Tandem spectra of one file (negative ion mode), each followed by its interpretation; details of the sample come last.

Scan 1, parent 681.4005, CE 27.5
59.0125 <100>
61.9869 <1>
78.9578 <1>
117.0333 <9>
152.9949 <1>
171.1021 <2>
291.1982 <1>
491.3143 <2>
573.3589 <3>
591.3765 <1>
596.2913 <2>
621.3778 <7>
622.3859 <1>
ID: Ion formula probably C40H57O9-.

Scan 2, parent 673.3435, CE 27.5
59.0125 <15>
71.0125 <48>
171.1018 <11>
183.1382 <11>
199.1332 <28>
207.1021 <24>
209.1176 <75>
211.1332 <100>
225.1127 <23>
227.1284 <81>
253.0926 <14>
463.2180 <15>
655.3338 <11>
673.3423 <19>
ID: Ion formula C33H53O14-; adduct and structure open.

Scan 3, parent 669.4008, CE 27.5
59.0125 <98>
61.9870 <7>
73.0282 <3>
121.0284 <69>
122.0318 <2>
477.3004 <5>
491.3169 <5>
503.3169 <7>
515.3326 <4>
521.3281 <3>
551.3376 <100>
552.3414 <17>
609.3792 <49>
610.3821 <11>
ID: Ion formula C39H57O9-; adduct and structure open.

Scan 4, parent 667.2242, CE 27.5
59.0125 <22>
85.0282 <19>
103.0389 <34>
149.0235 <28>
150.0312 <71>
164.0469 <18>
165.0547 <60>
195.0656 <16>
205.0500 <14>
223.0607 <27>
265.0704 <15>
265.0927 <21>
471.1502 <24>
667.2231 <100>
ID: Small ions: 150.0312 C6H4N3O2-.

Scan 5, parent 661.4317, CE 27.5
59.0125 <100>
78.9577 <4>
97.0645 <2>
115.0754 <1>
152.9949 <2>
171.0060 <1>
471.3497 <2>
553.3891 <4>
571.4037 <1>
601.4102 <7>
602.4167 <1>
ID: Ion formula probably C38H61O9-.

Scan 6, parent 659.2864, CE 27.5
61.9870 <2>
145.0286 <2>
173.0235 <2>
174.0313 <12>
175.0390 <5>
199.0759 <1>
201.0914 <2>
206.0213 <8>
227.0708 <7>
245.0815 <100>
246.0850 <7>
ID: Ion formula probably C38H43O10-.
Annotated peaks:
- 227.0708 C14H11O3-
- 245.0815 C14H13O4-

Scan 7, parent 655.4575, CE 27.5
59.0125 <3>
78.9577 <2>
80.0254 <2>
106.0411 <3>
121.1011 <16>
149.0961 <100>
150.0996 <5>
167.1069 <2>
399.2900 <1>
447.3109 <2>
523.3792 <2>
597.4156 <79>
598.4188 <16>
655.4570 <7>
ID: Ion formula probably C40H63O7-.

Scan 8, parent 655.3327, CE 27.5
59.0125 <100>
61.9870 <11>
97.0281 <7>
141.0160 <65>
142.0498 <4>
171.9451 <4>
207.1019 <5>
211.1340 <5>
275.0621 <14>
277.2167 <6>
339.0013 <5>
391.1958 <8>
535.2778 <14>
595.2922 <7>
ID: Ion formula probably C33H51O13-. This spectrum alone may not be enough to confirm it.

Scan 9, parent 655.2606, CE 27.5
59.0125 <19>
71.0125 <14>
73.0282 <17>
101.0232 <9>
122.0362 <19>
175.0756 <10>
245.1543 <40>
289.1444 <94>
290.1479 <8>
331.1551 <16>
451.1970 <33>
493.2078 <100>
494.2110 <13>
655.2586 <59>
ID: C31H43O15-; most likely C31H44O15 as [M-H]-. No structure assigned.
Annotated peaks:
- 245.1543 C16H21O2-
- 289.1444 C17H21O4-
- 331.1551 C19H23O5-
- 451.1970 C23H31O9-
- 493.2078 C25H33O10-
- 655.2586 precursor

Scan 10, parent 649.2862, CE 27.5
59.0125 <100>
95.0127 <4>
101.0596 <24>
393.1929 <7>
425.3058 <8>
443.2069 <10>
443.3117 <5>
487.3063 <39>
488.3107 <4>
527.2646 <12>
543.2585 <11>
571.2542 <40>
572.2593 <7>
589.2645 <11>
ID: Ion formula C33H45O13-; adduct and structure open.

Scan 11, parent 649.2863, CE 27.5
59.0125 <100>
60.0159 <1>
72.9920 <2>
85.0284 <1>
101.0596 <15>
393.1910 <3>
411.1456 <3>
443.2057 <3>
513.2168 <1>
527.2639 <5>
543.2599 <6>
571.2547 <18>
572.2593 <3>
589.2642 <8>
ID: C33H45O13-; most likely C33H46O13 as [M-H]-. No structure assigned.

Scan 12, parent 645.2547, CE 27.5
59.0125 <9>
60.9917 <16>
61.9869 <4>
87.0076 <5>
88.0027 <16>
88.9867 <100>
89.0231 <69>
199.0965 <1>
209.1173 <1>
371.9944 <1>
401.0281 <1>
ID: Ion formula probably C33H41O13-.

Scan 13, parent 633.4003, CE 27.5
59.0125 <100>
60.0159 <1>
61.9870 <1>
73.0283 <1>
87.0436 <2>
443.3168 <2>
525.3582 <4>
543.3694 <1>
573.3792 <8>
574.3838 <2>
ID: Ion formula C36H57O9-; adduct and structure open.

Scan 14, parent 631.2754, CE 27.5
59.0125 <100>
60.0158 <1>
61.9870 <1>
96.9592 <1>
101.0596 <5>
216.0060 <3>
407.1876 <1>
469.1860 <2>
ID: Ion formula probably C33H43O12-.

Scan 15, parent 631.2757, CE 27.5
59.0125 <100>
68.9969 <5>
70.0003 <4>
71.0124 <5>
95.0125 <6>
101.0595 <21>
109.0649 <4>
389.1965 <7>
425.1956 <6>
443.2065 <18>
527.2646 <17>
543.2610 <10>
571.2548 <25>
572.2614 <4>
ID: Ion formula C33H43O12-; adduct and structure open.

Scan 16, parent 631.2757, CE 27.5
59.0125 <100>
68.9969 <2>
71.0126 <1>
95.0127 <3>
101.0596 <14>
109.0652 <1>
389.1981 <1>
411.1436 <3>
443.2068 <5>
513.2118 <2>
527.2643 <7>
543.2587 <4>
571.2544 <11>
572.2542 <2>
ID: Ion formula C33H43O12-; adduct and structure open.

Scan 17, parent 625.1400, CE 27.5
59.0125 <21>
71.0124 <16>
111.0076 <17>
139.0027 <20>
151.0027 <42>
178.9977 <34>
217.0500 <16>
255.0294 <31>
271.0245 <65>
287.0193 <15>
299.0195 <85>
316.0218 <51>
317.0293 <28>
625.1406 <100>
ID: C27H29O17-; most likely C27H30O17 as [M-H]-. No structure assigned.

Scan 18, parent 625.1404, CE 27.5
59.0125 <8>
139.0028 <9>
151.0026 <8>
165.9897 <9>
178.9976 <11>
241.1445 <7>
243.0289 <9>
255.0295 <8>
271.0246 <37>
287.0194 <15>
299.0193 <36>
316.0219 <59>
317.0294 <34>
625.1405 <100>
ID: Ion formula C27H29O17-; adduct and structure open.

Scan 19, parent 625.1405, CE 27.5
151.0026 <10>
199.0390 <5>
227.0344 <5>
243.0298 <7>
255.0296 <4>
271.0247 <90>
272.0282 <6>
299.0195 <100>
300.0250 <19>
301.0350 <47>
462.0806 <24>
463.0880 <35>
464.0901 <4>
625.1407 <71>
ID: Tentatively q-Gal-glu, O=c1c(OC2OC(CO)C(O)C(O)C2O)c(-c2ccc(O)c(O)c2)oc2cc(OC3OC(CO)C(O)C(O)C3O)cc(O)c12 or a related isomer (C27H30O17, [M-H]-).
Annotated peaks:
- 227.0344 C13H7O4-
- 243.0298 C13H7O5-
- 301.0350 C15H9O7-
- 462.0806 C21H18O12-•
- 463.0880 C21H19O12-
- 625.1407 precursor
Possible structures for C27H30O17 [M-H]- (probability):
- q-Gal-glu, O=c1c(OC2OC(CO)C(O)C(O)C2O)c(-c2ccc(O)c(O)c2)oc2cc(OC3OC(CO)C(O)C(O)C3O)cc(O)c12 65%
- COC1OC(Oc2cc(O)c3c(=O)c(OC4OC(CO)C(O)C(O)C4O)c(-c4ccc(O)c(O)c4)oc3c2)C(O)C(O)C1O 4%
- other 31%

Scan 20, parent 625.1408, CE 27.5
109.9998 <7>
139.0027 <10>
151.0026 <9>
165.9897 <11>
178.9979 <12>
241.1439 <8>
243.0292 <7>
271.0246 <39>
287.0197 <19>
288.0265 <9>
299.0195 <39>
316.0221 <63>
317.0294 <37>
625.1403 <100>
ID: Likely myricetin-3-rutinoside, CC1OC(OCC2OC(Oc3c(-c4cc(O)c(O)c(O)c4)oc4cc(O)cc(O)c4c3=O)C(O)C(O)C2O)C(O)C(O)C1O or a close isomer (C27H30O17, [M-H]-).
Annotated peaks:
- 241.1439 C13H21O4-
- 316.0221 C15H8O8-•
- 625.1403 precursor

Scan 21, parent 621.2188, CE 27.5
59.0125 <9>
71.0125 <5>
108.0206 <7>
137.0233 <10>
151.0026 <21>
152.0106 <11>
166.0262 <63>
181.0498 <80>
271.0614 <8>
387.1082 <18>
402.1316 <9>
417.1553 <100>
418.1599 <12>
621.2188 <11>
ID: Small ions: 166.0262 C6H4N3O3-, 108.0206 C4H2N3O-.

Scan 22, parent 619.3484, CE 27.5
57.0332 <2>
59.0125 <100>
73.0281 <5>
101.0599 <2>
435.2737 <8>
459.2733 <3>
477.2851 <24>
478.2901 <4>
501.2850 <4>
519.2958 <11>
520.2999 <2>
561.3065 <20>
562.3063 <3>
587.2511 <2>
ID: Ion formula C34H51O10-; adduct and structure open.

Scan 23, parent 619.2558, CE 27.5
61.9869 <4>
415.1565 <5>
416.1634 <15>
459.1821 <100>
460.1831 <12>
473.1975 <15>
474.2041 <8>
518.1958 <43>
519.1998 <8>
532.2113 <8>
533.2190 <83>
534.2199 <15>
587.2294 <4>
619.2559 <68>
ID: Precursor loses C6H10O4 to 473.1975. Ranked ion formulas (unconfirmed): C36H35N4O6-, score 0.16.

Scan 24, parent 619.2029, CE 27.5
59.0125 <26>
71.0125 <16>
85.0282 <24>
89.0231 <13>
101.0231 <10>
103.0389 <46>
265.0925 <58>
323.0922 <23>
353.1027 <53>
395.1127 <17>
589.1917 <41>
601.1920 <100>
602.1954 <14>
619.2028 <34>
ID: Likely COc1cc(C2Oc3c(OC)cc(C=CC(=O)OCC4OC(OC(C)(C)C(=O)O)C(O)C(O)C4O)cc3C2CO)ccc1O or a close isomer (C30H36O14, [M-H]-).
Annotated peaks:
- 265.0925 C10H17O8-
- 323.0922 C19H15O5-
- 353.1027 C20H17O6-
- 601.1920 C30H33O13- (H2O lost)
- 619.2028 precursor
Possible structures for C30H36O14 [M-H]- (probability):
- COc1cc(C2Oc3c(OC)cc(C=CC(=O)OCC4OC(OC(C)(C)C(=O)O)C(O)C(O)C4O)cc3C2CO)ccc1O 11%
- other 89%

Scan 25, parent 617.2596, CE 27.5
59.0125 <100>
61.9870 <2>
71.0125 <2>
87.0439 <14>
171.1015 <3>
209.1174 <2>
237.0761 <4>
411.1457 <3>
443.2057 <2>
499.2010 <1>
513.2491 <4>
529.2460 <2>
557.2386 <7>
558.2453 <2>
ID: C32H41O12-; most likely C32H42O12 as [M-H]-. No structure assigned.

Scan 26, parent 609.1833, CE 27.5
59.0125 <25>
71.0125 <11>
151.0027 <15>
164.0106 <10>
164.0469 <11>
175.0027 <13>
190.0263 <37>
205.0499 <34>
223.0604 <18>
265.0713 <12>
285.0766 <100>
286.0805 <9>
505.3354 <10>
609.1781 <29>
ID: Ranked ion formulas (unconfirmed): C29H29N4O11-, score 0.12.

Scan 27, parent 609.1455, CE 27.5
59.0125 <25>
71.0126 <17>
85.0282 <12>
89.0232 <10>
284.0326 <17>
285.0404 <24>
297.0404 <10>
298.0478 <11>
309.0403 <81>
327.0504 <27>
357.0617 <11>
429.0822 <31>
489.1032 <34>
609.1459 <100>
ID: Likely 2''-O-Galactopyranosylorientin, O=c1cc(-c2ccc(O)c(O)c2)oc2c(C3OC(CO)C(O)C(O)C3OC3OC(CO)C(O)C(O)C3O)c(O)cc(O)c12 or a close isomer (C27H30O16, [M-H]-).
Annotated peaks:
- 284.0326 C15H8O6-•
- 285.0404 C15H9O6-
- 297.0404 C16H9O6-
- 298.0478 C16H10O6-•
- 309.0403 C17H9O6-
- 357.0617 C18H13O8-
- 429.0822 C21H17O10-
- 489.1032 C23H21O12-
- 609.1459 precursor
Possible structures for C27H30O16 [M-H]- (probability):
- 2''-O-Galactopyranosylorientin, O=c1cc(-c2ccc(O)c(O)c2)oc2c(C3OC(CO)C(O)C(O)C3OC3OC(CO)C(O)C(O)C3O)c(O)cc(O)c12 30%
- Meloside L, O=c1cc(-c2ccc(O)c(O)c2)oc2cc(O)c(C3OC(CO)C(O)C(O)C3OC3OC(CO)C(O)C(O)C3O)c(O)c12 20%
- other 50%

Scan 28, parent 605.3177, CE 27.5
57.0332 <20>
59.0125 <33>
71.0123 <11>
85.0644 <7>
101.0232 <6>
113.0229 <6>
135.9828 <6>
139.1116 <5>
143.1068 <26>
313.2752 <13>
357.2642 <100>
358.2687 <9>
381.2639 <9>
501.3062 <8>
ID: Ion formula probably C29H49O13-. This spectrum alone may not be enough to confirm it.
Annotated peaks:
- 313.2752 C19H37O3-
- 357.2642 C20H37O5-
- 501.3062 C26H45O9-

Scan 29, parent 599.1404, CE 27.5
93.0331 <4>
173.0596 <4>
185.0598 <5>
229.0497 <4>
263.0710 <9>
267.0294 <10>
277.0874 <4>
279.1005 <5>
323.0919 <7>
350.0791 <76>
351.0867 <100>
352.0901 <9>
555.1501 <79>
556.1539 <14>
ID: Ion formula probably C29H27O14-.
Annotated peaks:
- 263.0710 C17H11O3-
- 277.0874 C18H13O3-
- 350.0791 C20H14O6-•
- 555.1501 C28H27O12- (CO2 lost)

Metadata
Source given for the study: Citrus trifoliata
MS platform: Q Exactive
Project: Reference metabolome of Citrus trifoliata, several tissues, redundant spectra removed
